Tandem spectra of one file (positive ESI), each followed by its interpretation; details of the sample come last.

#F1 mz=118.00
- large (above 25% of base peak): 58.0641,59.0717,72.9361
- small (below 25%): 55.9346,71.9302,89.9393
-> Reads as inorganic or metal-containing ion. This scan alone may not settle the call. Retention time: 602 s.

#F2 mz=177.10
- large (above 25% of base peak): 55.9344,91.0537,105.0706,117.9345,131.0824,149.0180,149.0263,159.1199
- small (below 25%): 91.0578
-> Reads as inorganic or metal-containing ion. This scan alone may not settle the call. Retention time: 602 s.

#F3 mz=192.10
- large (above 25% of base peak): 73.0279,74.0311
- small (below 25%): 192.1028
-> Reads as inorganic or metal-containing ion. This scan alone may not settle the call. Retention time: 602 s.

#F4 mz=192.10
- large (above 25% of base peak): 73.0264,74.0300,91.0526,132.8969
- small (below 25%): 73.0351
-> Reads as inorganic or metal-containing ion. This scan alone may not settle the call. Retention time: 604 s.

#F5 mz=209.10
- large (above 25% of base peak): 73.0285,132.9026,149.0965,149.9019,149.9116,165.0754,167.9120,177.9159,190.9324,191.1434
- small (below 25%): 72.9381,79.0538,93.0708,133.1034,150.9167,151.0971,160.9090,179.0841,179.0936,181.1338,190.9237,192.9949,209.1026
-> Reads as inorganic or metal-containing ion. Retention time: 603 s.

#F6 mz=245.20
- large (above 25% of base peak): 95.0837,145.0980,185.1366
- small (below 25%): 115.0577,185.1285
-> Reads as inorganic or metal-containing ion. This scan alone may not settle the call. Retention time: 603 s.

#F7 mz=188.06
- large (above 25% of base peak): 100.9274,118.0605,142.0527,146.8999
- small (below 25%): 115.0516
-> Reads as inorganic or metal-containing ion. This scan alone may not settle the call. Retention time: 601 s.

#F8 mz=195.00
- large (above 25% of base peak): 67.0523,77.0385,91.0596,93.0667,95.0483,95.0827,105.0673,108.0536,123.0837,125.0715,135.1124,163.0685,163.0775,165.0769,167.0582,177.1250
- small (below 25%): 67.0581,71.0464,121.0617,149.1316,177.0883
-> No confident formula. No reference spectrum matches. Retention time: 603 s.

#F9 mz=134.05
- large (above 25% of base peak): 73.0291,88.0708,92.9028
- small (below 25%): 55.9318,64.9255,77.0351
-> Reads as inorganic or metal-containing ion. This scan alone may not settle the call. Retention time: 604 s.

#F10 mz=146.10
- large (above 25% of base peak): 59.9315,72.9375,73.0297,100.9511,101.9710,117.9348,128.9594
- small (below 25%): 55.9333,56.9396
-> Reads as inorganic or metal-containing ion. This scan alone may not settle the call. Retention time: 602 s.

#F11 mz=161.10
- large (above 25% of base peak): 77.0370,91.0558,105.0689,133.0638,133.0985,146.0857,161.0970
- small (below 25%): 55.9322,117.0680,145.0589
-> Reads as inorganic or metal-containing ion. This scan alone may not settle the call. Retention time: 602 s.

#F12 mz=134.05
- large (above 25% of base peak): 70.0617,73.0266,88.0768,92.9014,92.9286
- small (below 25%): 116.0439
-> Reads as inorganic or metal-containing ion. This scan alone may not settle the call. Retention time: 602 s.

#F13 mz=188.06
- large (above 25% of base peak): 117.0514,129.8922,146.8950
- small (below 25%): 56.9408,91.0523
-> Reads as inorganic or metal-containing ion. This scan alone may not settle the call. Retention time: 604 s.

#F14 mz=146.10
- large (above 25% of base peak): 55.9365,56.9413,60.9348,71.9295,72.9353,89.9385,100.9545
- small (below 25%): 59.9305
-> Reads as inorganic or metal-containing ion. Retention time: 605 s.

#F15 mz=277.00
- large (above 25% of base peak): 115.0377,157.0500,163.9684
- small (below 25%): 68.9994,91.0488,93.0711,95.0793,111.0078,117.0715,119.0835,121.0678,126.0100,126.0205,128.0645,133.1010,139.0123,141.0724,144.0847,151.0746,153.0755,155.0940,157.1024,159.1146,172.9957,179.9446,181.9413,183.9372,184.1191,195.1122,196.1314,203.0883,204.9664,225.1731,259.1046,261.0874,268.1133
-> Reads as inorganic or metal-containing ion. This scan alone may not settle the call. Retention time: 603 s.

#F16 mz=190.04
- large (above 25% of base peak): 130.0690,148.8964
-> Reads as inorganic or metal-containing ion. This scan alone may not settle the call. Retention time: 601 s.

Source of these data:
Sample origin: Mus musculus
Instrument: ABI Sciex 5600 TripleTOF
Preparation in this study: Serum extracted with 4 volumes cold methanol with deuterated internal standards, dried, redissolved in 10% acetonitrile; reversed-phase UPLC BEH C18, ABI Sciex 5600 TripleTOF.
Genotype: Ahr heterozygous (Ahr+/-)
Treatment: none (chow diet)
Material: serum
Sample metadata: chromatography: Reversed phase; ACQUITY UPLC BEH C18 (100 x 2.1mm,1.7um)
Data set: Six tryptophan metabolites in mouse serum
